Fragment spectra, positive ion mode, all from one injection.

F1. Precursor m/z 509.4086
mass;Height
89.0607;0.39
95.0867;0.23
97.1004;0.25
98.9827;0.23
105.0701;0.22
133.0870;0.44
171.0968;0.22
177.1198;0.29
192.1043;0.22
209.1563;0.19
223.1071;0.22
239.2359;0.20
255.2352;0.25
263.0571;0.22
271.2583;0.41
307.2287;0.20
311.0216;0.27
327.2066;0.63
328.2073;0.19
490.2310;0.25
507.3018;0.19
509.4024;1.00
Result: Best ion formula, uncertain: C27H57O8+. A better scan would help confirm this. Much of the strong signal is not assigned to this ion. Observed at 6.9 min.

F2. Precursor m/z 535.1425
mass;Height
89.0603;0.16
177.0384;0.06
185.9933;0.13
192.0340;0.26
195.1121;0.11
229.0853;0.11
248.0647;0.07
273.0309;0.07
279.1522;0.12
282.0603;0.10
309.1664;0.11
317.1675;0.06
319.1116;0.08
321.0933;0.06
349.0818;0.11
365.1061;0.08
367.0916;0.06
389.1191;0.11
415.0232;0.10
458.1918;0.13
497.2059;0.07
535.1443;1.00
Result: Best ion formula, uncertain: C23H28NaO13+. This ion alone may not settle the call. Observed at 2.9 min.

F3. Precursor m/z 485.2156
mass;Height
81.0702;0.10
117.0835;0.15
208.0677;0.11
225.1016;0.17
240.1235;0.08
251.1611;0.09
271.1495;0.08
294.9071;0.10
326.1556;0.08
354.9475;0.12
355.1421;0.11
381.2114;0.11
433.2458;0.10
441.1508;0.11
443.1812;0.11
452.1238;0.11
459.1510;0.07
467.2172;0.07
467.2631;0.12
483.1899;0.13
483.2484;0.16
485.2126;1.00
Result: Best ion formula, uncertain: C25H34NaO8+. This ion alone may not settle the call. Much of the strong signal is not assigned to this ion. Observed at 3.9 min.

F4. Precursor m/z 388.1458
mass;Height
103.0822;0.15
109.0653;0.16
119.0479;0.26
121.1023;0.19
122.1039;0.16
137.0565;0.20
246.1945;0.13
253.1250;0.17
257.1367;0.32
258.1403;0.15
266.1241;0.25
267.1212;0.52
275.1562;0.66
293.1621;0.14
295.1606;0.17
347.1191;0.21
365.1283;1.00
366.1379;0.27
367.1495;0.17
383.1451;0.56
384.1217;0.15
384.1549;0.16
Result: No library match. No confident formula. Small ions: 121.1023 C9H13+, 109.0653 C7H9O+. Observed at 5.3 min.

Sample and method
Source: Homo sapiens
Acquired on: maXis
Preparation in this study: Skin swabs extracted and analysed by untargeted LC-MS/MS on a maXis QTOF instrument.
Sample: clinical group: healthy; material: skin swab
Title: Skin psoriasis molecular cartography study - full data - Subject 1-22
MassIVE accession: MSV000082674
